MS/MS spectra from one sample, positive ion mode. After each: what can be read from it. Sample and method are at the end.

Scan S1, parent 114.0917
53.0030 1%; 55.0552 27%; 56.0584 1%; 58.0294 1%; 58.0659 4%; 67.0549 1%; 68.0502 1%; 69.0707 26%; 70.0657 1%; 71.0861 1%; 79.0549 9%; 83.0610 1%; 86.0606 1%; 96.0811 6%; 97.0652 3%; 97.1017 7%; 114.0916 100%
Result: Tentatively Caprolactam, OC1=NCCCCC1 (C6H11NO, [M+H]+). Estimated probability 0.54. RT = 4.8 min.
Ranked candidates for C6H11NO [M+H]+: Caprolactam, OC1=NCCCCC1: 0.54; Cyclohexanone oxime, ON=C1CCCCC1: 0.07; none of these: 0.39
Fragment ions: m/z 55.0552 C4H7+ (loss of C2H5NO); m/z 58.0659 C3H8N+ (loss of C3H4O); m/z 67.0549 C5H7+ (loss of CH5NO); m/z 69.0707 C5H9+ (loss of CH3NO); m/z 71.0861 C5H11+ (loss of HNCO); m/z 79.0549 C6H7+ (loss of H2O + NH3); m/z 86.0606 C4H8NO+ (loss of C2H4); m/z 96.0811 C6H10N+ (loss of H2O); m/z 97.0652 C6H9O+ (loss of NH3); m/z 114.0916 C6H12NO+ precursor

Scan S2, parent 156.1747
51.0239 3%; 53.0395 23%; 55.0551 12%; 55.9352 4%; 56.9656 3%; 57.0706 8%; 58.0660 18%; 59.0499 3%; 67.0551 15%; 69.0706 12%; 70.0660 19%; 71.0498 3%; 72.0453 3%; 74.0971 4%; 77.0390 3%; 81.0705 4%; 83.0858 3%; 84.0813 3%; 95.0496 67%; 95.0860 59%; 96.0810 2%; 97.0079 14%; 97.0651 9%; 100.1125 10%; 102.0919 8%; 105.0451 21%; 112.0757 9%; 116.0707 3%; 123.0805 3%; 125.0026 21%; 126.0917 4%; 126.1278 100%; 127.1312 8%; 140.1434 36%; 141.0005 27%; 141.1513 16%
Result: Best ion formula, uncertain: C10H22N+. Estimated probability 0.77. RT = 4.8 min.
Fragment ions: m/z 53.0395 C4H5+; m/z 55.0551 C4H7+; m/z 57.0706 C4H9+ (loss of C6H13N); m/z 67.0551 C5H7+ (loss of C5H15N); m/z 69.0706 C5H9+ (loss of C5H13N)

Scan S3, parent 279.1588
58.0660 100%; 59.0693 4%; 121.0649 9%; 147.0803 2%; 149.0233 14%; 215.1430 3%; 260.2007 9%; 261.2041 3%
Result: C16H23O4+; most likely C16H22O4 as [M+H]+. No structure assigned. Much of the strong signal is not assigned to this ion. RT = 5.0 min

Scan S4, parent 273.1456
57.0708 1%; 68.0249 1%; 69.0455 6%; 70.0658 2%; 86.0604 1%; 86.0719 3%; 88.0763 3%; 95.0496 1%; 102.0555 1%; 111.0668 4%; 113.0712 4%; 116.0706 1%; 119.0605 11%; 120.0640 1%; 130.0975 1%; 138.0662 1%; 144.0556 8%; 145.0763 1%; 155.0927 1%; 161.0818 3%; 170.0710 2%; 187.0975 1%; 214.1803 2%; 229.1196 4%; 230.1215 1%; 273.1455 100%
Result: [M+H]+ of C13H16N6O, probably 6-morpholin-4-yl-2-N-phenyl-1,3,5-triazine-2,4-diamine, Nc1nc(Nc2ccccc2)nc(N2CCOCC2)n1. Likely class: Triazines. Estimated probability 0.74. RT = 4.9 min.
Ranked candidates for C13H16N6O [M+H]+: 6-morpholin-4-yl-2-N-phenyl-1,3,5-triazine-2,4-diamine, Nc1nc(Nc2ccccc2)nc(N2CCOCC2)n1: 0.74; none of these: 0.26
Fragment ions: m/z 57.0708 C4H9+; m/z 69.0455 C3H5N2+; m/z 70.0658 C4H8N+; m/z 86.0604 C4H8NO+ (*N1CCOCC1); m/z 86.0719 C3H8N3+; m/z 88.0763 C4H10NO+ (*N1CCOCC1); m/z 95.0496 C6H7O+; m/z 111.0668 C4H7N4+; m/z 113.0712 C5H9N2O+; m/z 119.0605 C7H7N2+; m/z 130.0975 C5H12N3O+; m/z 138.0662 C6H8N3O+; m/z 144.0556 C8H6N3+; m/z 145.0763 C9H9N2+; m/z 155.0927 C6H11N4O+; m/z 161.0818 C8H9N4+; m/z 170.0710 C10H8N3+; m/z 187.0975 C10H11N4+ (loss of C3H6N2O); m/z 229.1196 C11H13N6+ (loss of C2H4O); m/z 273.1455 C13H17N6O+ precursor

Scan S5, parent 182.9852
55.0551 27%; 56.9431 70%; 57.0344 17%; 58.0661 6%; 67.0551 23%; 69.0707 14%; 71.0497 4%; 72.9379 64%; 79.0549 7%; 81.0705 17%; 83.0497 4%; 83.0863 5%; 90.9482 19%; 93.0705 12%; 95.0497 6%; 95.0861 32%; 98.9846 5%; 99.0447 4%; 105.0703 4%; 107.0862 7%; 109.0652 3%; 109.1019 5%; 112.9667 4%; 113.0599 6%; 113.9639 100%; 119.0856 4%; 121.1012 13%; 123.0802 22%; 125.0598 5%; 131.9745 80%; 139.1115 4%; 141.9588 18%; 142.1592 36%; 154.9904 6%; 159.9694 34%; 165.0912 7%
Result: Formula: undetermined. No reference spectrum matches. RT = 4.9 min

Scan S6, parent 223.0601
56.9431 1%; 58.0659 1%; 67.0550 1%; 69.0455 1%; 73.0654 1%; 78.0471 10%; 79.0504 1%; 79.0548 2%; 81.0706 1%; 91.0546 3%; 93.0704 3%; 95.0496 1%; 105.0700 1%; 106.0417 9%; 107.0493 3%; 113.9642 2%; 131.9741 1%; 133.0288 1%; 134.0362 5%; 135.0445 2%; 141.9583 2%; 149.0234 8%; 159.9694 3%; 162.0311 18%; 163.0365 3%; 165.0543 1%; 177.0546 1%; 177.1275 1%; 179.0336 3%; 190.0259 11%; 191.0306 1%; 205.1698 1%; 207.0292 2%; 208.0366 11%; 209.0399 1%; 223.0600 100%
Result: Likely Isofraxidin, COc1cc2ccc(=O)oc2c(OC)c1O or a close isomer (C11H10O5, [M+H]+). Estimated probability 0.82. RT = 4.9 min.
Ranked candidates for C11H10O5 [M+H]+: Isofraxidin, COc1cc2ccc(=O)oc2c(OC)c1O: 0.48; Fraxidin, COc1cc2ccc(=O)oc2c(O)c1OC: 0.07; none of these: 0.45
Fragment ions: m/z 78.0471 C6H6+•; m/z 79.0548 C6H7+; m/z 91.0546 C7H7+; m/z 93.0704 C7H9+; m/z 95.0496 C6H7O+; m/z 106.0417 C7H6O+•; m/z 107.0493 C7H7O+; m/z 133.0288 C8H5O2+ (loss of C3H6O3); m/z 134.0362 C8H6O2+•; m/z 135.0445 C8H7O2+ (loss of C3H4O3); m/z 149.0234 C8H5O3+ (loss of C3H6O2); m/z 162.0311 C9H6O3+•; m/z 165.0543 C9H9O3+ (loss of C2H2O2); m/z 177.0546 C10H9O3+ (loss of CH2O2); m/z 179.0336 C9H7O4+ (loss of C2H4O); m/z 190.0259 C10H6O4+•; m/z 207.0292 C10H7O5+ (loss of CH4); m/z 208.0366 C10H8O5+•; m/z 223.0600 C11H11O5+ precursor

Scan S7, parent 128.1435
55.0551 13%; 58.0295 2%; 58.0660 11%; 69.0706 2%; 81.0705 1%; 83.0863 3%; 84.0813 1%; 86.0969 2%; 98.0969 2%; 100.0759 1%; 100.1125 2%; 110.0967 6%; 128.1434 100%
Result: C8H18N+; most likely C8H17N as [M+H]+. No structure assigned. Estimated probability 0.85. RT = 5.0 min.
Ranked candidates for C8H17N [M+H]+: N-ethylhex-2-en-1-amine, CCCC=CCNCC: 0.21; N-Ethyl-hexahydro-1H-azepine, CCN1CCCCCC1: 0.05; N-Ethylcyclohexylamine, CCNC1CCCCC1: 0.03; none of these: 0.71
Fragment ions: m/z 55.0551 C4H7+ (loss of C4H11N); m/z 58.0660 C3H8N+ (loss of C5H10); m/z 69.0706 C5H9+ (loss of C3H9N); m/z 83.0863 C6H11+ (loss of C2H7N); m/z 86.0969 C5H12N+ (loss of C3H6); m/z 98.0969 C6H12N+ (loss of C2H6); m/z 100.1125 C6H14N+ (loss of C2H4); m/z 128.1434 C8H18N+ precursor

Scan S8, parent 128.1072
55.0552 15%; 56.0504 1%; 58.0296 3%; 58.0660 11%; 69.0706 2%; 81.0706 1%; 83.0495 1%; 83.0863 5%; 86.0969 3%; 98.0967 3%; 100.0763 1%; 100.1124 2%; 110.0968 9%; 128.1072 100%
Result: C7H14NO+; most likely C7H13NO as [M+H]+. No structure assigned. Estimated probability 0.88. RT = 4.9 min.
Ranked candidates for C7H13NO [M+H]+: azepane-1-carbaldehyde, O=CN1CCCCCC1: 0.07; azocan-2-one, O=C1CCCCCCN1: 0.03; none of these: 0.90
Fragment ions: m/z 55.0552 C4H7+ (loss of C3H7NO); m/z 56.0504 C3H6N+ (loss of C4H8O); m/z 58.0296 C2H4NO+ (loss of C5H10); m/z 58.0660 C3H8N+ (loss of C4H6O); m/z 69.0706 C5H9+ (loss of C2H5NO); m/z 81.0706 C6H9+ (loss of CH5NO); m/z 83.0863 C6H11+ (loss of CH3NO); m/z 86.0969 C5H12N+ (loss of C2H2O); m/z 98.0967 C6H12N+ (loss of CH2O); m/z 100.1124 C6H14N+ (loss of CO); m/z 110.0968 C7H12N+ (loss of H2O); m/z 128.1072 C7H14NO+ precursor

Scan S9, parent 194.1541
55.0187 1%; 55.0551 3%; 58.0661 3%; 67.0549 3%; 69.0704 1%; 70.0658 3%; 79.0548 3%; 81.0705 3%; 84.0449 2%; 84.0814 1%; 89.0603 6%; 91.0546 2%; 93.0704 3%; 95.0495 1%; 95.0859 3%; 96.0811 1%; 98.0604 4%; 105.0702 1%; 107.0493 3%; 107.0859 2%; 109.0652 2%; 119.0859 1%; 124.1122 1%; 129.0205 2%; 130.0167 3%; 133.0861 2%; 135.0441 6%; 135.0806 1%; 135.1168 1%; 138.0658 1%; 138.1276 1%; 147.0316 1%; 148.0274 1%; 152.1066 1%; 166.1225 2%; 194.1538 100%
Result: Best ion formula, uncertain: C12H20NO+. This ion alone may not settle the call. Estimated probability 0.78. RT = 4.8 min.
Fragment ions: m/z 55.0187 C3H3O+; m/z 55.0551 C4H7+; m/z 58.0661 C3H8N+; m/z 67.0549 C5H7+; m/z 69.0704 C5H9+; m/z 70.0658 C4H8N+; m/z 79.0548 C6H7+; m/z 81.0705 C6H9+; m/z 84.0449 C4H6NO+; m/z 84.0814 C5H10N+; m/z 91.0546 C7H7+; m/z 93.0704 C7H9+; m/z 95.0495 C6H7O+ (loss of C6H13N); m/z 95.0859 C7H11+ (loss of C5H9NO); m/z 96.0811 C6H10N+ (loss of C6H10O); m/z 98.0604 C5H8NO+ (loss of C7H12); m/z 105.0702 C8H9+ (loss of C4H11NO); m/z 107.0493 C7H7O+ (loss of C5H13N); m/z 107.0859 C8H11+ (loss of C4H9NO); m/z 109.0652 C7H9O+ (loss of C5H11N); m/z 119.0859 C9H11+ (loss of C3H9NO); m/z 124.1122 C8H14N+ (loss of C4H6O); m/z 135.0806 C9H11O+ (loss of C3H9N); m/z 135.1168 C10H15+ (loss of C2H5NO); m/z 138.1276 C9H16N+ (loss of C3H4O); m/z 152.1066 C9H14NO+ (loss of C3H6); m/z 166.1225 C10H16NO+ (loss of C2H4); m/z 194.1538 C12H20NO+ precursor

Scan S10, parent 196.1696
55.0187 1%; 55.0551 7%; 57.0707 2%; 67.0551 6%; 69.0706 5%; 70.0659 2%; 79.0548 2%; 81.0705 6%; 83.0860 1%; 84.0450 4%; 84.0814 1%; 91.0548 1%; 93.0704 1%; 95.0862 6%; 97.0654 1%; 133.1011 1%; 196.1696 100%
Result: C12H22NO+; most likely C12H21NO as [M+H]+. No structure assigned. Estimated probability 0.75. RT = 4.8 min.
Ranked candidates for C12H21NO [M+H]+: 5-[(E)-oct-1-enyl]pyrrolidin-2-one, CCCCCCC=CC1CCC(=O)N1: 0.17; none of these: 0.83
Fragment ions: m/z 55.0187 C3H3O+; m/z 55.0551 C4H7+; m/z 57.0707 C4H9+; m/z 67.0551 C5H7+; m/z 69.0706 C5H9+; m/z 70.0659 C4H8N+; m/z 79.0548 C6H7+; m/z 81.0705 C6H9+; m/z 83.0860 C6H11+; m/z 84.0450 C4H6NO+; m/z 84.0814 C5H10N+; m/z 91.0548 C7H7+; m/z 93.0704 C7H9+; m/z 95.0862 C7H11+; m/z 97.0654 C6H9O+ (loss of C6H13N); m/z 133.1011 C10H13+ (loss of C2H9NO); m/z 196.1696 C12H22NO+ precursor

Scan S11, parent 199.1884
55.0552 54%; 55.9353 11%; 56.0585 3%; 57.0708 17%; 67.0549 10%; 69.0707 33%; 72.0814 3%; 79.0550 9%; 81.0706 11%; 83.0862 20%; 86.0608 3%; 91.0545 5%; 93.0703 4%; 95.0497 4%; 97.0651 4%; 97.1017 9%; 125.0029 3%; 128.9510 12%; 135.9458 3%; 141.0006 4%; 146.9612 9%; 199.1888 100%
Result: Composition C12H24NO+; not identified further. The selected precursor is its M+1 isotope peak. Estimated probability 0.98. RT = 4.9 min

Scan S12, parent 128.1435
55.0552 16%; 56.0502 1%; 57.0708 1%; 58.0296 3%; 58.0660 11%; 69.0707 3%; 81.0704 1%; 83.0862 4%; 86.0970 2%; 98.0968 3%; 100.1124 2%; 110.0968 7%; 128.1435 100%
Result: C8H18N+; most likely C8H17N as [M+H]+. No structure assigned. Estimated probability 0.85. RT = 4.8 min.
Ranked candidates for C8H17N [M+H]+: N-ethylhex-2-en-1-amine, CCCC=CCNCC: 0.21; N-Ethyl-hexahydro-1H-azepine, CCN1CCCCCC1: 0.05; N-Ethylcyclohexylamine, CCNC1CCCCC1: 0.03; none of these: 0.71
Fragment ions: m/z 55.0552 C4H7+ (loss of C4H11N); m/z 56.0502 C3H6N+ (loss of C5H12); m/z 57.0708 C4H9+ (loss of C4H9N); m/z 58.0660 C3H8N+ (loss of C5H10); m/z 69.0707 C5H9+ (loss of C3H9N); m/z 83.0862 C6H11+ (loss of C2H7N); m/z 86.0970 C5H12N+ (loss of C3H6); m/z 98.0968 C6H12N+ (loss of C2H6); m/z 100.1124 C6H14N+ (loss of C2H4); m/z 128.1435 C8H18N+ precursor

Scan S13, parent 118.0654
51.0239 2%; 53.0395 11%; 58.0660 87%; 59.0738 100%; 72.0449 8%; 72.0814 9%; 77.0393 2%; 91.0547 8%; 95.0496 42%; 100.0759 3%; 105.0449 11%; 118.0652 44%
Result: Composition C8H8N+; not identified further. RT = 4.9 min

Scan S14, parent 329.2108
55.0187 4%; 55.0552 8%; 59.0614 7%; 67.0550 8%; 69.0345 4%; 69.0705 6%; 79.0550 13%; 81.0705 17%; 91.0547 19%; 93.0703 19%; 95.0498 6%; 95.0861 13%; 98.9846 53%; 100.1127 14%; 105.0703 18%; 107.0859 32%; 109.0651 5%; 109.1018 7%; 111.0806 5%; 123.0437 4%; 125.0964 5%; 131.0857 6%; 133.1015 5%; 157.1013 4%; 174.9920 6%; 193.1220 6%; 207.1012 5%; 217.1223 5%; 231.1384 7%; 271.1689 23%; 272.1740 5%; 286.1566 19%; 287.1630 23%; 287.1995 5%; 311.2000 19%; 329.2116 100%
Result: C21H29O3+; most likely C21H28O3 as [M+H]+. No structure assigned. Likely class: Benzopyrans. Estimated probability 0.74. RT = 4.9 min.
Ranked candidates for C21H28O3 [M+H]+: CCCCCc1cc(O)c2c(c1)OC(C)(C)C1=C2CC(C)CC1=O: 0.11; CCCCCc1cc(O)c2c(c1)OC(C)(C)C1=C2C(=O)C(C)CC1: 0.05; none of these: 0.84
Fragment ions: m/z 55.0187 C3H3O+; m/z 55.0552 C4H7+; m/z 67.0550 C5H7+; m/z 69.0345 C4H5O+; m/z 69.0705 C5H9+; m/z 79.0550 C6H7+; m/z 81.0705 C6H9+; m/z 91.0547 C7H7+; m/z 93.0703 C7H9+; m/z 95.0498 C6H7O+; m/z 95.0861 C7H11+; m/z 105.0703 C8H9+; m/z 107.0859 C8H11+; m/z 109.0651 C7H9O+; m/z 109.1018 C8H13+; m/z 111.0806 C7H11O+; m/z 123.0437 C7H7O2+; m/z 125.0964 C8H13O+; m/z 131.0857 C10H11+; m/z 133.1015 C10H13+; m/z 157.1013 C12H13+; m/z 193.1220 C12H17O2+; m/z 207.1012 C12H15O3+; m/z 217.1223 C14H17O2+; m/z 231.1384 C15H19O2+ (loss of C6H10O); m/z 286.1566 C18H22O3+•; m/z 329.2116 C21H29O3+ precursor

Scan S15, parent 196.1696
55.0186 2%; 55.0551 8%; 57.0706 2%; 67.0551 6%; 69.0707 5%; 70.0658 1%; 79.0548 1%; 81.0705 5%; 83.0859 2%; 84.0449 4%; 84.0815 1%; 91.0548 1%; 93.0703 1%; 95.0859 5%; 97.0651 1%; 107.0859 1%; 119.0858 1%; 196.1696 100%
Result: C12H22NO+; most likely C12H21NO as [M+H]+. No structure assigned. Estimated probability 0.75. RT = 5.0 min.
Ranked candidates for C12H21NO [M+H]+: 5-[(E)-oct-1-enyl]pyrrolidin-2-one, CCCCCCC=CC1CCC(=O)N1: 0.17; none of these: 0.83
Fragment ions: m/z 55.0186 C3H3O+; m/z 55.0551 C4H7+; m/z 57.0706 C4H9+; m/z 67.0551 C5H7+; m/z 69.0707 C5H9+; m/z 70.0658 C4H8N+; m/z 79.0548 C6H7+; m/z 81.0705 C6H9+; m/z 83.0859 C6H11+; m/z 84.0449 C4H6NO+; m/z 84.0815 C5H10N+; m/z 91.0548 C7H7+; m/z 93.0703 C7H9+; m/z 95.0859 C7H11+; m/z 97.0651 C6H9O+ (loss of C6H13N); m/z 107.0859 C8H11+ (loss of C4H11NO); m/z 119.0858 C9H11+ (loss of C3H11NO); m/z 196.1696 C12H22NO+ precursor

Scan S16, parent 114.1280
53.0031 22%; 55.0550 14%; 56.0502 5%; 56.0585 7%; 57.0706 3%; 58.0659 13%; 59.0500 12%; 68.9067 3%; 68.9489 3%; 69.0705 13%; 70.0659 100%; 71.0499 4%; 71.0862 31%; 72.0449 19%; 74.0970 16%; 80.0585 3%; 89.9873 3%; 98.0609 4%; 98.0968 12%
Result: Best ion formula, uncertain: C7H16N+. Estimated probability 0.67. RT = 4.9 min.
Fragment ions: m/z 55.0550 C4H7+ (loss of C3H9N); m/z 56.0502 C3H6N+ (loss of C4H10); m/z 58.0659 C3H8N+ (loss of C4H8); m/z 69.0705 C5H9+ (loss of C2H7N); m/z 70.0659 C4H8N+ (loss of C3H8); m/z 71.0862 C5H11+ (loss of C2H5N); m/z 74.0970 C4H12N+ (loss of C3H4); m/z 98.0968 C6H12N+ (loss of CH4)

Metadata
Source given for the study: Water
Preparation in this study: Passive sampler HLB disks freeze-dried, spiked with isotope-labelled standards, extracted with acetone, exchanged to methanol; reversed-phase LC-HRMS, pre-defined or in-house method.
Material: river water passive sampler extract
Method: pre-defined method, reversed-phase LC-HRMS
Keywords: Network
